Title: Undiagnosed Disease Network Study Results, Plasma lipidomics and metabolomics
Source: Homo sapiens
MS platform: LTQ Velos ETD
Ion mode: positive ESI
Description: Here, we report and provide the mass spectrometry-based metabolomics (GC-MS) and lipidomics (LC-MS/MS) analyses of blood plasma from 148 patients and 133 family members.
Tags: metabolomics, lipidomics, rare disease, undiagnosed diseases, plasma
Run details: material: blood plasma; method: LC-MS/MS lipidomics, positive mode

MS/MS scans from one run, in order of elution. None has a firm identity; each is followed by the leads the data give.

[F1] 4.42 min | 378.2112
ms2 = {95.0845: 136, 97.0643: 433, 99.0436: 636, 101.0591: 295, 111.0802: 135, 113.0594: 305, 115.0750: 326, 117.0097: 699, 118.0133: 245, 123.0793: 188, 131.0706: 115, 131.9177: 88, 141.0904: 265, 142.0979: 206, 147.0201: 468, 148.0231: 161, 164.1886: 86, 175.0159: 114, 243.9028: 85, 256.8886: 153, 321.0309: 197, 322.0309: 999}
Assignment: Low-mass fragments fit 141.0904 C8H13O2+, 131.0706 C6H11O3+, 115.0750 C6H11O2+, 113.0594 C6H9O2+, 111.0802 C7H11O+, 99.0436 C5H7O2+, 97.0643 C6H9O+.

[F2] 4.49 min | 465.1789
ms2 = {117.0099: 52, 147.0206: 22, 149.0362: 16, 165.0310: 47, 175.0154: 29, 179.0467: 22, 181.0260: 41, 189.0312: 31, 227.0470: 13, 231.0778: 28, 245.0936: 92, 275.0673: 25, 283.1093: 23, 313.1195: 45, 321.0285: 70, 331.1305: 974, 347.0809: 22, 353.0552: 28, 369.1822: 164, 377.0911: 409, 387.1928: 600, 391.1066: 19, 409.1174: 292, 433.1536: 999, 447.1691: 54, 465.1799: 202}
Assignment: Precursor loses CH4O to 433.1536, C4H8 to 409.1174. Candidate ion formulas, none certain: C20H35O8P2+ (100% of fragment height). The first would be C20H34O8P2 as [M+H]+. If C20H35O8P2+: main product ions: 447.1691 C20H33O7P2+, 433.1536 C19H31O7P2+, 409.1174 C16H27O8P2+, 377.0911 C15H23O7P2+, 369.1822 C19H30O5P+, 321.0285 C11H15O7P2+, 313.1195 C15H22O5P+, 245.0936 C11H18O4P+, 181.0260 C5H10O5P+, 165.0310 C5H10O4P+.

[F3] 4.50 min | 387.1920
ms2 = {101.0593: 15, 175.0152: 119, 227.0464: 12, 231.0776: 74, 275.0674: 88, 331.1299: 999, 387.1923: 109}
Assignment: Precursor loses C4H8 to 331.1299. Candidate ion formulas, none certain: C19H32O6P+ (100% of fragment height). If C19H32O6P+: main product ions: 331.1299 C15H24O6P+, 275.0674 C11H16O6P+, 231.0776 C10H16O4P+, 175.0152 C6H8O4P+.

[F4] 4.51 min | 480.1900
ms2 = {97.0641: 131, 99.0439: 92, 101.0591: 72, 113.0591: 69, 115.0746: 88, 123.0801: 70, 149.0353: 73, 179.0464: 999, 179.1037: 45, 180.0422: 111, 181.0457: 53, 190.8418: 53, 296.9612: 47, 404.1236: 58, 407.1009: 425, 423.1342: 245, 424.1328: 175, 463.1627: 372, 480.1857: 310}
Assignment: Precursor loses NH3 to 463.1627. Low-mass fragments fit 123.0801 C8H11O+, 113.0591 C6H9O2+, 99.0439 C5H7O2+.

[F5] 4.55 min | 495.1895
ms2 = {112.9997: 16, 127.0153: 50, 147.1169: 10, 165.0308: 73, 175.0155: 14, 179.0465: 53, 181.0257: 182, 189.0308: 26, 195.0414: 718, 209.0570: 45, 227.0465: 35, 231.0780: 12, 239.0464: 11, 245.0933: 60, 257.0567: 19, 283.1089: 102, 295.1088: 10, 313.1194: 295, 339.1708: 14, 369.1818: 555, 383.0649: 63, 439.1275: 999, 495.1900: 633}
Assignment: Precursor loses C4H8 to 439.1275. Candidate ion formulas, none certain: C21H37O9P2+ (100% of fragment height). The first would be C21H36O9P2 as [M+H]+. If C21H37O9P2+: main product ions: 439.1275 C17H29O9P2+, 383.0649 C13H21O9P2+, 369.1818 C19H30O5P+, 313.1194 C15H22O5P+, 283.1089 C14H20O4P+, 245.0933 C11H18O4P+, 209.0570 C7H14O5P+, 195.0414 C6H12O5P+, 181.0257 C5H10O5P+, 179.0465 C6H12O4P+, 165.0308 C5H10O4P+, 127.0153 C2H8O4P+.

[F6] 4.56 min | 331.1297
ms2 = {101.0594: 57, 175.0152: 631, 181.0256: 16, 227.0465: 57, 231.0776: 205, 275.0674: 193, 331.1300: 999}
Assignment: Ion formula probably C15H24O6P+.
Peak assignments: 331.1300 C15H24O6P+ precursor | 275.0674 C11H16O6P+ | 231.0776 C10H16O4P+ | 227.0465 C10H12O4P+ | 175.0152 C6H8O4P+ | 101.0594 C5H9O2+
Possible structures for C15H23O6P [M+H]+ (probability): 15% CCCCOP(=O)(OCC1(CO)COC1)Oc1ccccc1 (in silico) | 85% other

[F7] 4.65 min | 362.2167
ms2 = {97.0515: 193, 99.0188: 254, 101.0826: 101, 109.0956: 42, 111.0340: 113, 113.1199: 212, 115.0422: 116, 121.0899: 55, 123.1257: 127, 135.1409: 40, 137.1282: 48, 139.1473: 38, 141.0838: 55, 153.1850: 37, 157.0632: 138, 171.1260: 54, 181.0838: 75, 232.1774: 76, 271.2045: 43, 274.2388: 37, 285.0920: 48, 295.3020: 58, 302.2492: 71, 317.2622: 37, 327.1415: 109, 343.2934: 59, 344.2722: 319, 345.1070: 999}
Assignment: Ion formula C17H32NO7+; adduct and structure open. A better scan would help confirm this. Some main peaks are unassigned, so the spectrum may be mixed.

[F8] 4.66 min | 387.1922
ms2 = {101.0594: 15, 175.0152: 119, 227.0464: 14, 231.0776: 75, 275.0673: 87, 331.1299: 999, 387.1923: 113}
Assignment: Precursor loses C4H8 to 331.1299. Candidate ion formulas, none certain: C19H32O6P+ (100% of fragment height). If C19H32O6P+: fragments: 331.1299 C15H24O6P+, 275.0673 C11H16O6P+, 231.0776 C10H16O4P+, 175.0152 C6H8O4P+.

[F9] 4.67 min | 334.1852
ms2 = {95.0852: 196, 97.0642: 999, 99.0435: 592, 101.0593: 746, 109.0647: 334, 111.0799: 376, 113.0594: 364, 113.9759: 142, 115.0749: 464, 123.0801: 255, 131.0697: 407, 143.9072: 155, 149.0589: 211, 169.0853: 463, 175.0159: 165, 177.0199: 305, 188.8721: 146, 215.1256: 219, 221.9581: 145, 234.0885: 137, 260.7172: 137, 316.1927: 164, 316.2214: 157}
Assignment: Likely formula C15H24O7 ([M+NH4]+, ion C15H28NO7+). A better scan would help confirm this.
Peak assignments: 234.0885 C13H14O4+• | 169.0853 C9H13O3+ | 149.0589 C9H9O2+ | 131.0697 C6H11O3+ | 123.0801 C8H11O+ | 115.0749 C6H11O2+ | 113.0594 C6H9O2+ | 111.0799 C7H11O+ | 109.0647 C7H9O+ | 101.0593 C5H9O2+ | 99.0435 C5H7O2+ | 97.0642 C6H9O+ | 95.0852 C7H11+

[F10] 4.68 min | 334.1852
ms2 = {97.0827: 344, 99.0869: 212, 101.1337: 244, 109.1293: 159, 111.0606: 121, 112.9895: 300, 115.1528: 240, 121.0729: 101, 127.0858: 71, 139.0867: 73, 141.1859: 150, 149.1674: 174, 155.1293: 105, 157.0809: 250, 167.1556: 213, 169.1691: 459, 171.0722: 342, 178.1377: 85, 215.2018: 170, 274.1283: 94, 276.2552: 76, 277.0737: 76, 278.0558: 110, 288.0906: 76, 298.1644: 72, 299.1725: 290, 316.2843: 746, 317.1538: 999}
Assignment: Ion formula C15H28NO7+; adduct and structure open. A better scan would help confirm this. Some main peaks are unassigned, so the spectrum may be mixed.

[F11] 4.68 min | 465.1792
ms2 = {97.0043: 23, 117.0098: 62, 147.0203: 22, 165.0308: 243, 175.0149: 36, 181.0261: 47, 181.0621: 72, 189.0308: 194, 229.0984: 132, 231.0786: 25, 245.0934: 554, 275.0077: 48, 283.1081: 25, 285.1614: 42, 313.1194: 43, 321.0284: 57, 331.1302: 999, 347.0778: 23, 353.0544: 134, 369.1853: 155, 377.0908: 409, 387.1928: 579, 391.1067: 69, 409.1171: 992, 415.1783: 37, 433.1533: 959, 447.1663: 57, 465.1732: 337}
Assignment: Precursor loses CH4O to 433.1533, C4H8 to 409.1171.

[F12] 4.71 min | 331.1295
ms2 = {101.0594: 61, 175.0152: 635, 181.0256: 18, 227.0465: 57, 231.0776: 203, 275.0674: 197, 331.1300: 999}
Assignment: Ion formula probably C15H24O6P+.
Peak assignments: 331.1300 C15H24O6P+ precursor | 275.0674 C11H16O6P+ | 231.0776 C10H16O4P+ | 227.0465 C10H12O4P+ | 175.0152 C6H8O4P+ | 101.0594 C5H9O2+
Possible structures for C15H23O6P [M+H]+ (probability): 15% CCCCOP(=O)(OCC1(CO)COC1)Oc1ccccc1 (in silico) | 85% other

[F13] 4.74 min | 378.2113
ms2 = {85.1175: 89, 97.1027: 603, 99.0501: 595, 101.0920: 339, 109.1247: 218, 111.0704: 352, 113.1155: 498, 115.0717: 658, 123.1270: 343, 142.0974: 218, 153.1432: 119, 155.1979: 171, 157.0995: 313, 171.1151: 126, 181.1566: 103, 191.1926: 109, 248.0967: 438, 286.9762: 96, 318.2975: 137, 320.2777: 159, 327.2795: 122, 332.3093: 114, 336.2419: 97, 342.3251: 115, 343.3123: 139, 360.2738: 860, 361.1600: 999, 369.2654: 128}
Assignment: Low-mass fragments fit 142.0974 C6H12N3O+.

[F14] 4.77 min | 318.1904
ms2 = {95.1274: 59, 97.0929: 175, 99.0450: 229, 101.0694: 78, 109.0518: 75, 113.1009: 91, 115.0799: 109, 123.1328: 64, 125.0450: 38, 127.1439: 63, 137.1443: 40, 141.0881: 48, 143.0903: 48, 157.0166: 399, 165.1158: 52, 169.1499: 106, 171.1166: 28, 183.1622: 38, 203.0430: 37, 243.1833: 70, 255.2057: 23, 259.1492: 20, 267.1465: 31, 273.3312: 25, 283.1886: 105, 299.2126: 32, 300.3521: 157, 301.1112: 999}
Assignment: Ion formula C15H28NO6+; adduct and structure open. A better scan would help confirm this. Some main peaks are unassigned, so the spectrum may be mixed.

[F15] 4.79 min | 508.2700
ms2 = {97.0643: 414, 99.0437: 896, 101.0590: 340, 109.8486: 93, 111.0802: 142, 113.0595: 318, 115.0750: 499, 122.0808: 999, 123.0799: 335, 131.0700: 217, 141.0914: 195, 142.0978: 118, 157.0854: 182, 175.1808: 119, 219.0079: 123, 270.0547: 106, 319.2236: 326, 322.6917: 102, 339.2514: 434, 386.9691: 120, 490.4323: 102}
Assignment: Low-mass fragments fit 157.0854 C8H13O3+, 141.0914 C8H13O2+, 131.0700 C6H11O3+, 123.0799 C8H11O+, 122.0808 C4H12NO3+, 115.0750 C6H11O2+, 113.0595 C6H9O2+, 111.0802 C7H11O+, 99.0437 C5H7O2+, 97.0643 C6H9O+.

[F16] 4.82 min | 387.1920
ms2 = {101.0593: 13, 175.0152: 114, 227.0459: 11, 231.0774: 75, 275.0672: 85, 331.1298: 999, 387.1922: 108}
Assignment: Precursor loses C4H8 to 331.1298. Candidate ion formulas, none certain: C19H32O6P+ (100% of fragment height); C24H28NaO3+ (100% of fragment height). If C19H32O6P+: fragment formulas: 331.1298 C15H24O6P+, 275.0672 C11H16O6P+, 231.0774 C10H16O4P+, 175.0152 C6H8O4P+.

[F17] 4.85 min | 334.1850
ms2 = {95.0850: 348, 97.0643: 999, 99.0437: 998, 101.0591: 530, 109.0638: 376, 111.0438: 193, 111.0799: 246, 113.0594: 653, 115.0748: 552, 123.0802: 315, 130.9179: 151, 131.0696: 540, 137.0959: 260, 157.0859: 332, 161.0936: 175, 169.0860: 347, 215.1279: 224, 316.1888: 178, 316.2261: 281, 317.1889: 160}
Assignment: Likely formula C15H24O7 ([M+NH4]+, ion C15H28NO7+). A better scan would help confirm this.
Peak assignments: 215.1279 C11H19O4+ | 169.0860 C9H13O3+ | 157.0859 C8H13O3+ | 137.0959 C9H13O+ | 131.0696 C6H11O3+ | 123.0802 C8H11O+ | 115.0748 C6H11O2+ | 113.0594 C6H9O2+ | 111.0799 C7H11O+ | 111.0438 C6H7O2+ | 109.0638 C7H9O+ | 101.0591 C5H9O2+ | 99.0437 C5H7O2+ | 97.0643 C6H9O+ | 95.0850 C7H11+

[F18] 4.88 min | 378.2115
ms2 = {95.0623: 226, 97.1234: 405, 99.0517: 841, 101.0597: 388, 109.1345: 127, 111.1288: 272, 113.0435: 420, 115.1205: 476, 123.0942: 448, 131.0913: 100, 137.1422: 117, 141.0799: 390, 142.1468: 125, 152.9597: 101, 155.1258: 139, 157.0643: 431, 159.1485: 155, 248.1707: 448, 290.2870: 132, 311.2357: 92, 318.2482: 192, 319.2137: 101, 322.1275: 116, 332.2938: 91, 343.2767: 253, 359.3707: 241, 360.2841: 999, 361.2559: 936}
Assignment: Low-mass fragments fit 159.1485 C8H19N2O+, 101.0597 C5H9O2+.

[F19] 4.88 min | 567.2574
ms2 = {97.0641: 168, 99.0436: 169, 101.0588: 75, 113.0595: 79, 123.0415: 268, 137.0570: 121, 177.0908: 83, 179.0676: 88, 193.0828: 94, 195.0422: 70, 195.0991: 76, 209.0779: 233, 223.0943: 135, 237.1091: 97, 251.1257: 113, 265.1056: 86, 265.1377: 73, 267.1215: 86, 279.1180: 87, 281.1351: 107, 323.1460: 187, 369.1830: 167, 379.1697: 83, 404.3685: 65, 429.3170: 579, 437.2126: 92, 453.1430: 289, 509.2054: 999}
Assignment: Low-mass fragments fit 113.0595 C6H9O2+, 99.0436 C5H7O2+.
